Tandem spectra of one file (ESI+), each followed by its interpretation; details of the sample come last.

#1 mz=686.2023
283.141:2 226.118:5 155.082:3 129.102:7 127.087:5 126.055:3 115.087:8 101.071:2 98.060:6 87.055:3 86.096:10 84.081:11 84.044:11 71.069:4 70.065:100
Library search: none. No formula scored well. Small ions: 129.102 C6H13N2O+, 115.087 C5H11N2O+, 98.060 C5H8NO+, 86.096 C5H12N+, 84.081 C5H10N+, 84.044 C4H6NO+, 70.065 C4H8N+. It comes off at 216 s.

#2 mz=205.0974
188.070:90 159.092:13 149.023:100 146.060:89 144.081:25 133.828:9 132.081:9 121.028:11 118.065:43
Likely Tryptophan, NC(Cc1c[nH]c2ccccc12)C(=O)O (C11H12N2O2, [M+H]+). Likely class: Indoles and derivatives. It comes off at 163 s.
Ranked candidates for C11H12N2O2 [M+H]+: Tryptophan, NC(Cc1c[nH]c2ccccc12)C(=O)O, p=82%; other, p=18%
Peak formulas, by exact mass: 188.070: C11H10NO2+; 159.092: C10H11N2+ tryptophan immonium; 146.060: C9H8NO+; 144.081: C10H10N+; 132.081: C9H10N+ from *Cc1c[nH]c2ccccc12; 121.028: C7H5O2+; 118.065: C8H8N+ from *c1c[nH]c2ccccc12

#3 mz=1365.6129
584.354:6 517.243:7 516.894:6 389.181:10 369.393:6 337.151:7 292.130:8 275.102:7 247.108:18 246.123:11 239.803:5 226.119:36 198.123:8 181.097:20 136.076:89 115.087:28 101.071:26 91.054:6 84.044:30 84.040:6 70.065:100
Ion C60H93N12O20S2+, likely [2M+H]+ of C30H46N6O10S; structure open. This ion alone may not settle the call. It comes off at 248 s.
Peak formulas, by exact mass: 516.894: C6H5N4O20S2+; 246.123: C13H16N3O2+; 136.076: C8H10NO+; 115.087: C5H11N2O+; 101.071: C4H9N2O+; 91.054: C7H7+; 84.044: C4H6NO+; 70.065: C4H8N+

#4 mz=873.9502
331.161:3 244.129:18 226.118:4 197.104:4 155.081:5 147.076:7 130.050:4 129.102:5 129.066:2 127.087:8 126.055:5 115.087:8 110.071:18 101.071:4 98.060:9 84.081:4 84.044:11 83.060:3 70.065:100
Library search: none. No formula scored well. Small ions: 147.076 C5H11N2O3+, 127.087 C6H11N2O+, 115.087 C5H11N2O+, 110.071 C5H8N3+, 98.060 C5H8NO+, 84.044 C4H6NO+, 70.065 C4H8N+. It comes off at 191 s.

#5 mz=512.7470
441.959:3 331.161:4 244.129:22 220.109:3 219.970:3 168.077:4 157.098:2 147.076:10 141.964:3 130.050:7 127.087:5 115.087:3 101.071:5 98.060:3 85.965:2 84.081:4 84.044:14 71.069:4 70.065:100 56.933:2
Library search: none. No formula scored well. Small ions: 147.076 C5H11N2O3+, 130.050 C5H8NO3+, 127.087 C6H11N2O+, 84.044 C4H6NO+, 70.065 C4H8N+. It comes off at 174 s.

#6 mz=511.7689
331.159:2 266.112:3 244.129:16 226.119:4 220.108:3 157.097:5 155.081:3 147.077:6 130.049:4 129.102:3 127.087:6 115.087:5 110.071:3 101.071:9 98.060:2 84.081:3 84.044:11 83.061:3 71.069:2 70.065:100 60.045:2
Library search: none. No formula scored well. Small ions: 147.077 C5H11N2O3+, 127.087 C6H11N2O+, 101.071 C4H9N2O+, 84.044 C4H6NO+, 70.065 C4H8N+. It comes off at 172 s.

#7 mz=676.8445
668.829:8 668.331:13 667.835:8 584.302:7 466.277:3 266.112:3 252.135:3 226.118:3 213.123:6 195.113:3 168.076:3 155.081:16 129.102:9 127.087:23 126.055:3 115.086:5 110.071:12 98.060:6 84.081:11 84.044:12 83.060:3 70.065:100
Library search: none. No formula scored well. Small ions: 155.081 C7H11N2O2+, 129.102 C6H13N2O+, 127.087 C6H11N2O+, 110.071 C5H8N3+, 98.060 C5H8NO+, 84.081 C5H10N+, 84.044 C4H6NO+, 70.065 C4H8N+. It comes off at 183 s.

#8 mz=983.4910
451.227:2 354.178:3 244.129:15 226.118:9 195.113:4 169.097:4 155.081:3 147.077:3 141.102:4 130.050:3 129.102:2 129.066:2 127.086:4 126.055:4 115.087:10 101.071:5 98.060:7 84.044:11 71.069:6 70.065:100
Ion formula probably C40H75N10O14S2+. This ion alone may not settle the call. It comes off at 204 s.
Peak formulas, by exact mass: 127.086: C6H11N2O+; 126.055: C6H8NO2+; 115.087: C5H11N2O+; 101.071: C4H9N2O+; 98.060: C5H8NO+; 84.044: C4H6NO+; 70.065: C4H8N+

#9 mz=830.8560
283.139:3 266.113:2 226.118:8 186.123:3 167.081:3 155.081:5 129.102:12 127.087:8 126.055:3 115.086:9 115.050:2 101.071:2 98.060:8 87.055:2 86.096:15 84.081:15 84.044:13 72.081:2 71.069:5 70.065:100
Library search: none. No formula scored well. Small ions: 155.081 C7H11N2O2+, 129.102 C6H13N2O+, 127.087 C6H11N2O+, 115.086 C5H11N2O+, 98.060 C5H8NO+, 86.096 C5H12N+, 84.081 C5H10N+, 84.044 C4H6NO+, 70.065 C4H8N+. It comes off at 221 s.

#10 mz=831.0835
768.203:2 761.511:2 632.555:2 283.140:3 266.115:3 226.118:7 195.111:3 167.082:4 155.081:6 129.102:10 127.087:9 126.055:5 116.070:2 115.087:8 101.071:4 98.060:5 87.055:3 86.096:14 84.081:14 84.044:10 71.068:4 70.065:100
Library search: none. No formula scored well. Small ions: 155.081 C7H11N2O2+, 129.102 C6H13N2O+, 127.087 C6H11N2O+, 115.087 C5H11N2O+, 98.060 C5H8NO+, 86.096 C5H12N+, 84.081 C5H10N+, 84.044 C4H6NO+, 70.065 C4H8N+. It comes off at 222 s.

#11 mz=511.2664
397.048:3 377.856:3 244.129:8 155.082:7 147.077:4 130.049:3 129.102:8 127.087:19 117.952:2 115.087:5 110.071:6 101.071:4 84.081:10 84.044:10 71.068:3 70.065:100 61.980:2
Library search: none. Tentative formulas, best first: C26H35N6O5+ (score 0.13, explains 75%). Small ions: 155.082 C7H11N2O2+, 129.102 C6H13N2O+, 127.087 C6H11N2O+, 110.071 C5H8N3+, 84.081 C5H10N+, 84.044 C4H6NO+, 70.065 C4H8N+. It comes off at 174 s.

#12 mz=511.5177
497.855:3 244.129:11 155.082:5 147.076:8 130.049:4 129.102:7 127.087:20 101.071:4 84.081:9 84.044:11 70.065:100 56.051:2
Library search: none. No formula scored well. Small ions: 155.082 C7H11N2O2+, 147.076 C5H11N2O3+, 129.102 C6H13N2O+, 127.087 C6H11N2O+, 84.081 C5H10N+, 84.044 C4H6NO+, 70.065 C4H8N+. It comes off at 175 s.

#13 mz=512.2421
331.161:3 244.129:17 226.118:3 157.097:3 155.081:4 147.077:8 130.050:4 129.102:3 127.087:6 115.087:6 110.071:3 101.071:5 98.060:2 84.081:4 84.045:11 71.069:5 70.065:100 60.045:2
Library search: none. No formula scored well. Small ions: 147.077 C5H11N2O3+, 127.087 C6H11N2O+, 115.087 C5H11N2O+, 101.071 C4H9N2O+, 84.045 C4H6NO+, 70.065 C4H8N+. It comes off at 173 s.

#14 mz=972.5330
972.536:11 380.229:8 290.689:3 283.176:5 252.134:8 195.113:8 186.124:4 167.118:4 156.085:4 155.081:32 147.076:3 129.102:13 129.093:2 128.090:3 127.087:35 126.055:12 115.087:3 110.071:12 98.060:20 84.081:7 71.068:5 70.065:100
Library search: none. No formula scored well. Small ions: 155.081 C7H11N2O2+, 129.102 C6H13N2O+, 127.087 C6H11N2O+, 126.055 C6H8NO2+, 110.071 C5H8N3+, 98.060 C5H8NO+, 84.081 C5H10N+, 70.065 C4H8N+. It comes off at 185 s.

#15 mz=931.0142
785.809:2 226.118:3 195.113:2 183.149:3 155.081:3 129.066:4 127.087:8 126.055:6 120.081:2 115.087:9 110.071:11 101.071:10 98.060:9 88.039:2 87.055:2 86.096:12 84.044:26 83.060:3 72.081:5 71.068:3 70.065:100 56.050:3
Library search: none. No formula scored well. Small ions: 127.087 C6H11N2O+, 126.055 C6H8NO2+, 115.087 C5H11N2O+, 110.071 C5H8N3+, 101.071 C4H9N2O+, 98.060 C5H8NO+, 86.096 C5H12N+, 84.044 C4H6NO+, 72.081 C4H10N+, 70.065 C4H8N+. It comes off at 240 s.

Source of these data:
Sample origin: Homo sapiens
Acquired on: Q Exactive
Clinical group: cystic fibrosis
Treatment: after Trikafta
Title: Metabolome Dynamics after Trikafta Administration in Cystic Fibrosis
Keywords: Cystic fibrosis, TRIKAFTA
MassIVE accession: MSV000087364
